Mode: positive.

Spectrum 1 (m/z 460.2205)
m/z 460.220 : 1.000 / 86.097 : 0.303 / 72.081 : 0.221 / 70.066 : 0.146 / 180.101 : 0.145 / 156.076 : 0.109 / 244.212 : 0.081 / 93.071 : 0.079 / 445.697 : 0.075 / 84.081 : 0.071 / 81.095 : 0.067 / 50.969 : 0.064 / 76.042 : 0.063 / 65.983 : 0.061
C25H31N3NaO4+; most likely C25H31N3O4 as [M+Na]+. No structure assigned. A better scan would help confirm this. Estimated probability 0.71. Observed at 182 s.
Ranked candidates for C25H31N3O4 [M+Na]+: Dicoumaroyl Spermidine, O=C(C=Cc1ccc(O)cc1)NCCCCNCCCNC(=O)C=Cc1ccc(O)cc1 10%; O=C1CC(c2ccc(O)cc2)NCCCN(C(=O)C=Cc2ccc(O)cc2)CCCCN1 9%; Lunarine, O=C1CCC23C=CC(=O)NCCCCNCCCNC(=O)C=Cc4ccc(c2c4)OC3C1 6%; something else 75%
Peaks: 460.220 C25H31N3NaO4+ (precursor); 180.101 C10H14NO2+; 156.076 C6H10N3O2+; 86.097 C5H12N+; 84.081 C5H10N+; 72.081 C4H10N+; 70.066 C4H8N+

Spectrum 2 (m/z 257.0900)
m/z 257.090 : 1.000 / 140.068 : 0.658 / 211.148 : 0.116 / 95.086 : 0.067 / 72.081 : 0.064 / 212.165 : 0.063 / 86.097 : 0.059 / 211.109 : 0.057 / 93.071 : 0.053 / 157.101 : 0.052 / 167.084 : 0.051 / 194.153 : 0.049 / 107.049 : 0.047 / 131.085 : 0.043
The ion is C12H14N2NaO3+. Another ion of the same compound would help confirm this. Observed at 173 s.

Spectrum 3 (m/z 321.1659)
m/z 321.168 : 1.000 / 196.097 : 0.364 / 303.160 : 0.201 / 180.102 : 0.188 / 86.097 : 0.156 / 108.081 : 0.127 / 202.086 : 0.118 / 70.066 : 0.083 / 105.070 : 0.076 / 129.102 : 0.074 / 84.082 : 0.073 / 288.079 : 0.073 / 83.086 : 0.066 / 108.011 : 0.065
Low-mass fragments fit 129.102 C6H13N2O+, 108.081 C7H10N+, 105.070 C8H9+, 70.066 C4H8N+. Observed at 171 s.

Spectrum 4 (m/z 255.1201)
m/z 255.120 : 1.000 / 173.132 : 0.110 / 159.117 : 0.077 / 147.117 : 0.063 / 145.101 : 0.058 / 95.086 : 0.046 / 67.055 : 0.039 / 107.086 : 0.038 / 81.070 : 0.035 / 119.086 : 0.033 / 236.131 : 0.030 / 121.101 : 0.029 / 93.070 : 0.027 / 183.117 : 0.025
Low-mass fragments fit 145.101 C11H13+, 119.086 C9H11+, 95.086 C7H11+, 93.070 C7H9+. Observed at 176 s.

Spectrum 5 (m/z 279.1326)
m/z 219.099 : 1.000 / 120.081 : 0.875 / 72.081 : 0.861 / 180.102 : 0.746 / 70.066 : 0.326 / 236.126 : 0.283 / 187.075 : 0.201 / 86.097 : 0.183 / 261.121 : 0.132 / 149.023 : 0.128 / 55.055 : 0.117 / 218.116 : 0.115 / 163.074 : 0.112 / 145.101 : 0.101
Low-mass fragments fit 120.081 C8H10N+, 70.066 C4H8N+. Observed at 175 s.

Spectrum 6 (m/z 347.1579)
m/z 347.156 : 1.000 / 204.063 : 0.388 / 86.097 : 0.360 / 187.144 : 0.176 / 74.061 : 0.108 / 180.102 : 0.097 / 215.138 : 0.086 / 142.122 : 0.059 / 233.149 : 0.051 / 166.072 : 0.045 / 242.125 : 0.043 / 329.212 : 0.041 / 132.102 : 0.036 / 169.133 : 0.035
Low-mass fragments fit 169.133 C9H17N2O+, 142.122 C8H16NO+, 132.102 C6H14NO2+, 86.097 C5H12N+. Observed at 170 s.

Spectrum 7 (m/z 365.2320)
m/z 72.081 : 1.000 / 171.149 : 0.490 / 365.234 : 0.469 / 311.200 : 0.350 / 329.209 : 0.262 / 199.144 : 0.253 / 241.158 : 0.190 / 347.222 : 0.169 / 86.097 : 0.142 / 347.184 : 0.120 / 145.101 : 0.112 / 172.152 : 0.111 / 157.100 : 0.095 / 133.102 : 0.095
Mass differences fit H2O to 347.222, 3 H2O to 311.200. Low-mass fragments fit 171.149 C9H19N2O+, 145.101 C11H13+, 133.102 C10H13+, 86.097 C5H12N+. Observed at 168 s.

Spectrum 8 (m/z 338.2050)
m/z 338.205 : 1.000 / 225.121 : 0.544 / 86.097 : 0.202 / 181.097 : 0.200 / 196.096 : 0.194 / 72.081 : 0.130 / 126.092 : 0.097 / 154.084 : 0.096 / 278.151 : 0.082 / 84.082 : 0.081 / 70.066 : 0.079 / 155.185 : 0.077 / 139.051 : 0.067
C15H29N3NaO4+; most likely C15H29N3O4 as [M+Na]+. No structure assigned. A better scan would help confirm this. Estimated probability 0.89. Observed at 166 s.
Peaks: 338.205 C15H29N3NaO4+ (precursor); 225.121 C9H18N2NaO3+; 196.096 C10H14NO3+; 181.097 C9H13N2O2+; 154.084 C6H13NNaO2+; 139.051 C6H7N2O2+; 126.092 C7H12NO+; 86.097 C5H12N+; 84.082 C5H10N+; 72.081 C4H10N+; 70.066 C4H8N+

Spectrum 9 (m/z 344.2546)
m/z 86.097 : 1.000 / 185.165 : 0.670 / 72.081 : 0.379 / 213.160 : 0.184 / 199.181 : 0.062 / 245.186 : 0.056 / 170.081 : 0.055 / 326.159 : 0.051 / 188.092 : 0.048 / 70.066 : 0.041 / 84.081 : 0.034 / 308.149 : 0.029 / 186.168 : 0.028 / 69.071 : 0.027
Tentatively Val-Leu-Ile, CCC(C)C(NC(=O)C(CC(C)C)NC(=O)C(N)C(C)C)C(=O)O or a related isomer (C17H33N3O4, [M+H]+). Likely class: Polypeptides. Estimated probability 0.52. Observed at 167 s.
Ranked candidates for C17H33N3O4 [M+H]+: Val-Ile-Ile, CCC(C)C(NC(=O)C(NC(=O)C(N)C(C)C)C(C)CC)C(=O)O 6%; Val-Ile-Leu, CCC(C)C(NC(=O)C(N)C(C)C)C(=O)NC(CC(C)C)C(=O)O 4%; Val-Leu-Ile, CCC(C)C(NC(=O)C(CC(C)C)NC(=O)C(N)C(C)C)C(=O)O 3%; something else 87%
Peaks: 245.186 C12H25N2O3+; 213.160 C11H21N2O2+; 199.181 C11H23N2O+; 188.092 C8H14NO4+; 185.165 C10H21N2O+; 170.081 C8H12NO3+; 86.097 C5H12N+; 72.081 C4H10N+; 70.066 C4H8N+

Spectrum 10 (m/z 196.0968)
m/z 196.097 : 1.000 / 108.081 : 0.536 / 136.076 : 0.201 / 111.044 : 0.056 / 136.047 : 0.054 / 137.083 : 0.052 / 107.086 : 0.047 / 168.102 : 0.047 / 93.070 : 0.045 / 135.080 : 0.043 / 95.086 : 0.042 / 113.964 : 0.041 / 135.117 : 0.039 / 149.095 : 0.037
C10H14NO3+; most likely C10H13NO3 as [M+H]+. No structure assigned. Estimated probability 0.80. Observed at 169 s.
Ranked candidates for C10H13NO3 [M+H]+: 3-(5-formyl-2,4-dimethyl-1H-pyrrol-3-yl)propanoic acid, Cc1[nH]c(C=O)c(C)c1CCC(=O)O 50%; methyl 3-(2-formyl-4-methyl-1H-pyrrol-3-yl)propanoate, COC(=O)CCc1c(C)c[nH]c1C=O 7%; 3-(4-ethyl-5-formyl-1H-pyrrol-3-yl)propanoic acid, CCc1c(CCC(=O)O)c[nH]c1C=O 6%; something else 37%
Peaks: 196.097 C10H14NO3+ (precursor); 168.102 C9H14NO2+; 136.076 C8H10NO+; 135.080 C9H11O+; 111.044 C6H7O2+; 108.081 C7H10N+; 107.086 C8H11+; 95.086 C7H11+; 93.070 C7H9+

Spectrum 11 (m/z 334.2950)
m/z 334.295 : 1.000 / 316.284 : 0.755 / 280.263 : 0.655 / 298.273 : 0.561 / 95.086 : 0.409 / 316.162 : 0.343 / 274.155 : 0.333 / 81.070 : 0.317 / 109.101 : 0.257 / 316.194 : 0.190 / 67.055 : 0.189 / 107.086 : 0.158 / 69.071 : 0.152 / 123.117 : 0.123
Tentative composition C18H40NO4+. Estimated probability 0.70. Observed at 180 s.
Peaks: 334.295 C18H40NO4+ (precursor); 280.263 C18H34NO+; 123.117 C9H15+; 109.101 C8H13+; 107.086 C8H11+; 95.086 C7H11+; 81.070 C6H9+; 69.071 C5H9+; 67.055 C5H7+

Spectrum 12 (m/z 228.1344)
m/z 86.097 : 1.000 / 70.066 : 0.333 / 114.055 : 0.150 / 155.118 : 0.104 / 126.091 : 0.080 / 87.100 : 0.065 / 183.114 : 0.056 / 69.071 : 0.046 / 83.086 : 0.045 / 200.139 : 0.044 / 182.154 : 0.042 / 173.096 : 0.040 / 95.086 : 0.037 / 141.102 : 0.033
Tentative composition C10H18N3O3+. This spectrum alone may not be enough to confirm it. Estimated probability 0.83. Observed at 165 s.
Peaks: 200.139 C9H18N3O2+; 183.114 C9H15N2O2+; 155.118 C8H15N2O+; 126.091 C7H12NO+; 114.055 C5H8NO2+; 86.097 C5H12N+; 83.086 C6H11+; 70.066 C4H8N+; 69.071 C5H9+

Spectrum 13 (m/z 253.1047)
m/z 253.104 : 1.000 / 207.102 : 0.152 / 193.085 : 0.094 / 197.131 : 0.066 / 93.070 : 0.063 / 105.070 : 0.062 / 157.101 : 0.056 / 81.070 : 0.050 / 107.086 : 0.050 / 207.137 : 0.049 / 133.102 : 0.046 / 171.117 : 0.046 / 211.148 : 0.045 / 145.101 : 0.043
The ion is C11H18NaO5+. Another ion of the same compound would help confirm this. Estimated probability 0.96. Observed at 178 s.
Peaks: 253.104 C11H18NaO5+ (precursor); 193.085 C11H13O3+; 133.102 C10H13+; 107.086 C8H11+; 105.070 C8H9+; 93.070 C7H9+; 81.070 C6H9+

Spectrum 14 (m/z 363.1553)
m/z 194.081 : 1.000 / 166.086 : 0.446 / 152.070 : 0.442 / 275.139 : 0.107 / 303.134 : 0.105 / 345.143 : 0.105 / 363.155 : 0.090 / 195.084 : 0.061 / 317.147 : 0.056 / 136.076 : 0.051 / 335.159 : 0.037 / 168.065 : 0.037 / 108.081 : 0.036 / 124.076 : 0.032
Tentative composition C18H23N2O6+. Estimated probability 0.50. Observed at 173 s.
Peaks: 363.155 C18H23N2O6+ (precursor); 303.134 C16H19N2O4+; 275.139 C15H19N2O3+; 194.081 C10H12NO3+; 166.086 C9H12NO2+; 152.070 C8H10NO2+; 136.076 C8H10NO+

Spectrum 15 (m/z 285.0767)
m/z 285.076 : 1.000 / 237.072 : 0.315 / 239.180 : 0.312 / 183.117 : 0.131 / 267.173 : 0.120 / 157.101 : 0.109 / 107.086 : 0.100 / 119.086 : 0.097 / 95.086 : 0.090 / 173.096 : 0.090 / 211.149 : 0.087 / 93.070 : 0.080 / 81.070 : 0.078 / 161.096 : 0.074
Low-mass fragments fit 81.070 C6H9+. Observed at 179 s.

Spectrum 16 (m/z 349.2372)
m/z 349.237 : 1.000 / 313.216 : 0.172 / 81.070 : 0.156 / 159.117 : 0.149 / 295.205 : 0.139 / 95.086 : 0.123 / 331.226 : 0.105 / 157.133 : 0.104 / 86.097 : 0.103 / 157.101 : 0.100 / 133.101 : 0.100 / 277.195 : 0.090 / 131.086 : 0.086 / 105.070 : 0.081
Mass differences fit 2 H2O to 313.216, 3 H2O to 295.205. Low-mass fragments fit 159.117 C12H15+, 157.133 C8H17N2O+, 157.101 C12H13+, 133.101 C10H13+, 131.086 C10H11+, 105.070 C8H9+, 95.086 C7H11+, 86.097 C5H12N+, 81.070 C6H9+. Observed at 175 s.

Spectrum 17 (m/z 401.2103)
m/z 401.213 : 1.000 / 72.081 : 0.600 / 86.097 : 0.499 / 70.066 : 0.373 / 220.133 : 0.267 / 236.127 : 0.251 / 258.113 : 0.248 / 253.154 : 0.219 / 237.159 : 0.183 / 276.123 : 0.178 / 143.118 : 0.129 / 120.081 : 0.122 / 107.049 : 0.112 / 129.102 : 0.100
Low-mass fragments fit 143.118 C7H15N2O+, 129.102 C6H13N2O+, 120.081 C8H10N+, 107.049 C7H7O+, 86.097 C5H12N+. Observed at 181 s.

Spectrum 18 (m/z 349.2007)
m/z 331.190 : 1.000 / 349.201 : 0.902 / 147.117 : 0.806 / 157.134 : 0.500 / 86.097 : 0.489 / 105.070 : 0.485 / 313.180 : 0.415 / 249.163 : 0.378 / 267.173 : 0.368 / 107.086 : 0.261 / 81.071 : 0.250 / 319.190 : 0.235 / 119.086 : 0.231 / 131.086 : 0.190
Mass differences fit H2O to 331.190, CH2O to 319.190, 2 H2O to 313.180. Low-mass fragments fit 157.134 C8H17N2O+, 147.117 C11H15+, 131.086 C10H11+, 119.086 C9H11+, 107.086 C8H11+, 105.070 C8H9+, 86.097 C5H12N+. Observed at 182 s.

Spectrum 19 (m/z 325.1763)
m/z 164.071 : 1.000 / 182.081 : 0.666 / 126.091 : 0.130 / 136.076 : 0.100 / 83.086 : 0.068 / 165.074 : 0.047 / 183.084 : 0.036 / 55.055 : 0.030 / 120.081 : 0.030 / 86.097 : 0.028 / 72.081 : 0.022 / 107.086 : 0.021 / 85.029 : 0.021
Formula candidates: C16H25N2O5+ (67% of fragment height). Top candidate: [M+H]+ of C16H24N2O5. Under C16H25N2O5+: peaks explained: 182.081 C9H12NO3+, 164.071 C9H10NO2+, 136.076 C8H10NO+, 126.091 C7H12NO+, 83.086 C6H11+. Observed at 170 s.

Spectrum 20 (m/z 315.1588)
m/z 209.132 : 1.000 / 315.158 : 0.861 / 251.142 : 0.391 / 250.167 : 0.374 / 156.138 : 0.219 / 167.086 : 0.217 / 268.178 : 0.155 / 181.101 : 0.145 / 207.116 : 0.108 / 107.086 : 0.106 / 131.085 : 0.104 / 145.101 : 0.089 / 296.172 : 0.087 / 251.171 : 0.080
C19H23O4+; most likely C19H22O4 as [M+H]+. No structure assigned. Estimated probability 0.82. Observed at 176 s.
Peaks: 315.158 C19H23O4+ (precursor); 251.142 C18H19O+; 209.132 C16H17+; 207.116 C16H15+; 181.101 C14H13+; 167.086 C13H11+; 145.101 C11H13+; 131.085 C10H11+; 107.086 C8H11+

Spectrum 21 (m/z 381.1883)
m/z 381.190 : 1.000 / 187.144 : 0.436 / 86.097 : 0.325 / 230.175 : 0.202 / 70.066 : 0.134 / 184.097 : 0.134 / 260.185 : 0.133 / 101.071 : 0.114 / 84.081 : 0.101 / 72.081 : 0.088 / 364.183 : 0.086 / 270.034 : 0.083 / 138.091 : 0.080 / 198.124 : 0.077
Low-mass fragments fit 138.091 C8H12NO+, 101.071 C4H9N2O+, 86.097 C5H12N+, 84.081 C5H10N+. Observed at 170 s.

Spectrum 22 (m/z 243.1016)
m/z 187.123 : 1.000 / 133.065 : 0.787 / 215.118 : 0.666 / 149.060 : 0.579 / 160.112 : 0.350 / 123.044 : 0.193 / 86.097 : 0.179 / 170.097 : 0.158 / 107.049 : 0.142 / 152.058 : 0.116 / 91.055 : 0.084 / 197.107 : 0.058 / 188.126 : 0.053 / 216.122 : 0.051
Low-mass fragments fit 170.097 C12H12N+, 123.044 C7H7O2+, 107.049 C7H7O+, 91.055 C7H7+, 86.097 C5H12N+. Observed at 167 s.

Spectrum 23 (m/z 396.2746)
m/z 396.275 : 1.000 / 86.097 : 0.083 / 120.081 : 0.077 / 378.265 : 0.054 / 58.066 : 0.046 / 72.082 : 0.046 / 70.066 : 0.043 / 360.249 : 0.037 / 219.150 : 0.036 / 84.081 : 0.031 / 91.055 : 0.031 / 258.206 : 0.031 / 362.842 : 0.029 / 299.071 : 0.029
C22H38NO5+; most likely C22H37NO5 as [M+H]+. No structure assigned. Estimated probability 0.71. Observed at 171 s.
Peaks: 396.275 C22H38NO5+ (precursor); 378.265 C22H36NO4+; 258.206 C14H28NO3+; 120.081 C8H10N+; 91.055 C7H7+; 86.097 C5H12N+; 84.081 C5H10N+; 72.082 C4H10N+; 70.066 C4H8N+; 58.066 C3H8N+

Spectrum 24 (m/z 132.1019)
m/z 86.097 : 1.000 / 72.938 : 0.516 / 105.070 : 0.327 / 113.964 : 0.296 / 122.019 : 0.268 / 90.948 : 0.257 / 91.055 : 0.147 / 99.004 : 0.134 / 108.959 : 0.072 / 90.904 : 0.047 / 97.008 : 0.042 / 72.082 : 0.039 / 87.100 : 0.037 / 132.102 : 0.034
Tentatively Leucine, CC(C)CC(N)C(=O)O or a related isomer (C6H13NO2, [M+H]+). Some main peaks are unassigned, so the spectrum may be mixed. Observed at 165 s.

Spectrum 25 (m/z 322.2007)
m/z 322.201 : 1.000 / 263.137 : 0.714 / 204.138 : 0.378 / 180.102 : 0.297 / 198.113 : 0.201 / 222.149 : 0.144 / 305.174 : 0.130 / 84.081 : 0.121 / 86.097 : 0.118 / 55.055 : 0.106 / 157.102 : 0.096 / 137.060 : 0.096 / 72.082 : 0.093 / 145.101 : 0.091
The ion is C18H28NO4+. A better scan would help confirm this. Estimated probability 0.96. Observed at 178 s.
Peaks: 322.201 C18H28NO4+ (precursor); 222.149 C13H20NO2+; 204.138 C13H18NO+; 198.113 C10H16NO3+; 180.102 C10H14NO2+; 157.102 C12H13+; 145.101 C11H13+; 137.060 C8H9O2+; 86.097 C5H12N+; 84.081 C5H10N+; 72.082 C4H10N+; 55.055 C4H7+

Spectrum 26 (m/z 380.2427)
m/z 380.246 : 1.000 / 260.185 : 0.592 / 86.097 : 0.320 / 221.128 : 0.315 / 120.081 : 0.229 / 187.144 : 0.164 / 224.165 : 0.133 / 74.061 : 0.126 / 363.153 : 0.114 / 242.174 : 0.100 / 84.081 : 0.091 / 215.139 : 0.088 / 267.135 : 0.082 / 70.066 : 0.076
Tentative composition C21H34NO5+. Estimated probability 0.55. Observed at 176 s.
Peaks: 380.246 C21H34NO5+ (precursor); 260.185 C13H26NO4+; 224.165 C13H22NO2+; 120.081 C8H10N+; 86.097 C5H12N+; 84.081 C5H10N+; 74.061 C3H8NO+; 70.066 C4H8N+

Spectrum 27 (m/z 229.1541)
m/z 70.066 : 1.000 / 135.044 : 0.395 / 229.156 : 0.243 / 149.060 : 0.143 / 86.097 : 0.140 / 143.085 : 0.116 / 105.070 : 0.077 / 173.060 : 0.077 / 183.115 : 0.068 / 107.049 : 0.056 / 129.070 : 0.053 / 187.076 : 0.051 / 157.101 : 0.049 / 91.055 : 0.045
Tentative composition C11H21N2O3+. Likely class: Carboxylic acids and derivatives. Estimated probability 0.55. Observed at 179 s.
Peaks: 229.156 C11H21N2O3+ (precursor); 129.070 C10H9+; 107.049 C7H7O+; 105.070 C8H9+; 91.055 C7H7+; 86.097 C5H12N+; 70.066 C4H8N+

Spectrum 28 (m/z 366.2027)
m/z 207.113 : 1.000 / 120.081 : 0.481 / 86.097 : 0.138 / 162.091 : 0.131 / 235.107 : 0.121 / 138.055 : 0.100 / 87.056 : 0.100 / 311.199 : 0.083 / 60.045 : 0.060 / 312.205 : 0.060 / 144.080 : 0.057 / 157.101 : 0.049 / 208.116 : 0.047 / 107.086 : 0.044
C18H28N3O5+; most likely C18H27N3O5 as [M+H]+. No structure assigned. Likely class: Polypeptides. Estimated probability 0.96. Observed at 177 s.
Ranked candidates for C18H27N3O5 [M+H]+: Ser-Phe-Leu, CC(C)CC(NC(=O)C(Cc1ccccc1)NC(=O)C(N)CO)C(=O)O 20%; Ser-Phe-Ile, CCC(C)C(NC(=O)C(Cc1ccccc1)NC(=O)C(N)CO)C(=O)O 14%; something else 66%
Peaks: 235.107 C12H15N2O3+; 207.113 C11H15N2O2+; 162.091 C10H12NO+; 157.101 C12H13+; 144.080 C10H10N+; 138.055 C7H8NO2+; 120.081 C8H10N+; 107.086 C8H11+; 87.056 C3H7N2O+; 86.097 C5H12N+; 60.045 C2H6NO+

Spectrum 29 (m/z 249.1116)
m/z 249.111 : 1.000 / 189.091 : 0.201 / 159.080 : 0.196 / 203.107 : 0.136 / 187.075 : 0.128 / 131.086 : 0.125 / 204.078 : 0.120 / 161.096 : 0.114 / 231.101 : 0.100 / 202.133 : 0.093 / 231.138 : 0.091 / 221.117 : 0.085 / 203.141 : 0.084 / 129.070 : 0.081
Mass differences fit H2O to 231.101, CO to 221.117, CH2O2 to 203.107, C2H4O2 to 189.091. Low-mass fragments fit 161.096 C11H13O+, 131.086 C10H11+, 129.070 C10H9+. Observed at 180 s.

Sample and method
Organism or sample type: Rattus norvegicus
Instrument: Q Exactive
Sample: method: C18 reverse phase, positive mode, Q Exactive; latitude and longitude as deposited: 42.06 N, 87.67 W; extract: methanol-water methanol-water (1:1); material: feces; treatment: prebiotic diet (GOS and polydextrose); time: time point 2; strain: Sprague Dawley
Dataset: ONR Primary - Stool and Plasma
MassIVE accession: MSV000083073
